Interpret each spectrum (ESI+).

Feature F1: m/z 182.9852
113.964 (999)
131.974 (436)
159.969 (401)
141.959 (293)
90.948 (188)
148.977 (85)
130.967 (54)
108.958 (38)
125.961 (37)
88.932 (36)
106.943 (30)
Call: Likely inorganic or metal-containing ion. RT = 4.8 min

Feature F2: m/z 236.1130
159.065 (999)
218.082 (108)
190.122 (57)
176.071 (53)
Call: [M+NH4]+ of C9H14O6; best candidate, uncertain: triacetin, CC(=O)OCC(COC(C)=O)OC(C)=O. RT = 4.8 min.
Annotated peaks: 159.065: C7H11O4+ (C2H7NO2 lost)
Candidates for C9H14O6 [M+NH4]+, with the chance of each: triacetin, CC(=O)OCC(COC(C)=O)OC(C)=O: 61% | none of these: 39%

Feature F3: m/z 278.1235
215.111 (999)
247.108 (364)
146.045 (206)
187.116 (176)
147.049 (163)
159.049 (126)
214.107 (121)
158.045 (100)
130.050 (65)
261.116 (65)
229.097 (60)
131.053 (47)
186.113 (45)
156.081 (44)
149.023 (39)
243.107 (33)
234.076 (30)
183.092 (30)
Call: Composition C11H20NO7+; not identified further. A better scan would help confirm this. RT = 4.8 min

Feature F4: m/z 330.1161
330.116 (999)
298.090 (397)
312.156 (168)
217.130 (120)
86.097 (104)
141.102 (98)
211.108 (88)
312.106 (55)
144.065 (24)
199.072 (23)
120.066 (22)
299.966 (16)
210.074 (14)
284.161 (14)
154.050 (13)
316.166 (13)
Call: Mass differences fit H2O to 312.106, CH4O to 298.090. Fragments with one fitting formula: 144.065 C6H10NO3+, 120.066 C4H10NO3+, 86.097 C5H12N+. Commonly read as 86.097 (leucine or isoleucine immonium), though other structures fit. RT = 4.8 min

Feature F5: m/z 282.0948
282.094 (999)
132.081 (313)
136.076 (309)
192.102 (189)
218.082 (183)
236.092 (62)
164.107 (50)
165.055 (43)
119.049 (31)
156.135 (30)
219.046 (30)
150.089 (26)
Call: Best ion formula, uncertain: C11H17NNaO6+. Another ion of the same compound would help confirm this. RT = 4.9 min.
Annotated peaks: 119.049: C8H7O+ | 132.081: C9H10N+ | 136.076: C8H10NO+ | 150.089: C7H13NNaO+ | 164.107: C10H14NO+ | 165.055: C9H9O3+ | 282.094: precursor

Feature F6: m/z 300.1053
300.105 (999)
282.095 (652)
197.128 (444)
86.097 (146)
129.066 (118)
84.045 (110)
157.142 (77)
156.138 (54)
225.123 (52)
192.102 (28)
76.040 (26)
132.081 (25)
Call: Best ion formula, uncertain: C11H19NNaO7+. RT = 4.9 min.
Annotated peaks: 84.045: C4H6NO+ | 86.097: C5H12N+ | 282.095: C11H17NNaO6+ (H2O lost) | 300.105: precursor

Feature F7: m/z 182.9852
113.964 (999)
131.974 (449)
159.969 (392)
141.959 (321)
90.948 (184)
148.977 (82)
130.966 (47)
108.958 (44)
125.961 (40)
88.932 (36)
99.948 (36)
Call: Reads as iron adduct ion (FeC5H7N2O2+). RT = 4.9 min

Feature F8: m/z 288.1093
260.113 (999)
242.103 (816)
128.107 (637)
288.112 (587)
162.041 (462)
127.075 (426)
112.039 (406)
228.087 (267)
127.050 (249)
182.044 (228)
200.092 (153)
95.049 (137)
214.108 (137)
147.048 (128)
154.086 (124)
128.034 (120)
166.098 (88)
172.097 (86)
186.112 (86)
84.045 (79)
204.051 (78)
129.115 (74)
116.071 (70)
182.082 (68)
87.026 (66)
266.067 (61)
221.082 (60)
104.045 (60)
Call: Candidate ion formulas, none certain: C13H14N5O3+ 0.64; C12H18NO7+ 0.36. If right, neutral C13H13N5O3, [M+H]+. Under C13H14N5O3+: fragment formulas: 260.113 C12H14N5O2+, 242.103 C12H12N5O+, 182.082 C9H12NO3+, 162.041 C6H4N5O+, 128.034 C5H6NO3+, 127.075 C7H11O2+, 127.050 C5H7N2O2+, 116.071 C5H10NO2+, 112.039 C5H6NO2+, 95.049 C6H7O+, 84.045 C4H6NO+. RT = 4.9 min

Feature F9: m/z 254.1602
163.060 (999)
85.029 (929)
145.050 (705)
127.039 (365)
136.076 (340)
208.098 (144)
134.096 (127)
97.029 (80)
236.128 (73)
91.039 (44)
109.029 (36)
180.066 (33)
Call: Composition C10H24NO6+; not identified further. RT = 5.0 min

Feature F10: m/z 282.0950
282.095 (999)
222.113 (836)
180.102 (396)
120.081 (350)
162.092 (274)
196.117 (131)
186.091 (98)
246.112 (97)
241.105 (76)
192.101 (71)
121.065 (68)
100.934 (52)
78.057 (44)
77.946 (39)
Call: Best ion formula, uncertain: C11H17NNaO6+. Another ion of the same compound would help confirm this. RT = 5.0 min

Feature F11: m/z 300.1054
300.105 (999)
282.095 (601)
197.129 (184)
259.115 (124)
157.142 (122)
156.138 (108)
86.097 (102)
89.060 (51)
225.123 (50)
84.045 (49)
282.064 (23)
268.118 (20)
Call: Best ion formula, uncertain: C11H19NNaO7+. Another ion of the same compound would help confirm this. RT = 5.0 min.
Annotated peaks: 84.045: C4H6NO+ | 86.097: C5H12N+ | 89.060: C4H9O2+ | 282.095: C11H17NNaO6+ (H2O lost) | 300.105: precursor

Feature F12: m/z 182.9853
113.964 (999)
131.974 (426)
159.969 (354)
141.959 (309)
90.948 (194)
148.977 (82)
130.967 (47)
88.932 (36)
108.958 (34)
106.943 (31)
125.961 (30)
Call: Likely inorganic or metal-containing ion. RT = 5.1 min

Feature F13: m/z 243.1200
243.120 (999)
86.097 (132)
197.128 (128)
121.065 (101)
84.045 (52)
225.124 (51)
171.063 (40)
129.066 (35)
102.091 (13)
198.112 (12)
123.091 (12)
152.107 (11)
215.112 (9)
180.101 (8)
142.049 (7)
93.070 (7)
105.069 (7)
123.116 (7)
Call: Fragments with one fitting formula: 123.091 C7H11N2+, 105.069 C8H9+, 93.070 C7H9+, 86.097 C5H12N+, 84.045 C4H6NO+. Commonly read as 86.097 (leucine or isoleucine immonium), 84.045 (glutamate or glutamine fragment), though other structures fit. Candidate ion formulas, none certain: C8H15N6O3+ 0.28. RT = 5.1 min

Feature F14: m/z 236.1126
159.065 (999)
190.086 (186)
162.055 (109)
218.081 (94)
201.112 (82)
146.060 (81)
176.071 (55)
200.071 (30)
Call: [M+NH4]+ of C9H14O6; best candidate, uncertain: triacetin, CC(=O)OCC(COC(C)=O)OC(C)=O. RT = 5.1 min.
Annotated peaks: 159.065: C7H11O4+ (C2H7NO2 lost)
Candidates for C9H14O6 [M+NH4]+, with the chance of each: triacetin, CC(=O)OCC(COC(C)=O)OC(C)=O: 60% | none of these: 40%

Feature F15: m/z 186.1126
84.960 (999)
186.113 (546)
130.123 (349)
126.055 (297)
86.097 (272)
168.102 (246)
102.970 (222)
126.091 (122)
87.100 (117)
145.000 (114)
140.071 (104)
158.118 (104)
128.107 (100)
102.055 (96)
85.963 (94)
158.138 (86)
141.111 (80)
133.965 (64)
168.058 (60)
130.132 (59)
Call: Likely formula C9H15NO3 ([M+H]+, ion C9H16NO3+). RT = 5.1 min.
Annotated peaks: 86.097: C5H12N+ | 102.055: C4H8NO2+ (C5H8O lost) | 126.055: C6H8NO2+ (C3H8O lost) | 126.091: C7H12NO+ (C2H4O2 lost) | 128.107: C7H14NO+ (C2H2O2 lost) | 130.123: C7H16NO+ (C2O2 lost) | 140.071: C7H10NO2+ (C2H6O lost) | 158.118: C8H16NO2+ (CO lost) | 168.102: C9H14NO2+ (H2O lost) | 186.113: precursor

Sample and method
Source: Fusarium culmorum and Serratia plymuthica
Mass spectrometer: Q-Exactive
Preparation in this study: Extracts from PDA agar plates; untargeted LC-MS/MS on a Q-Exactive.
Medium: PDA agar
Treatment: co-culture interaction zone
Study: Fusarium - Serratia Interaction
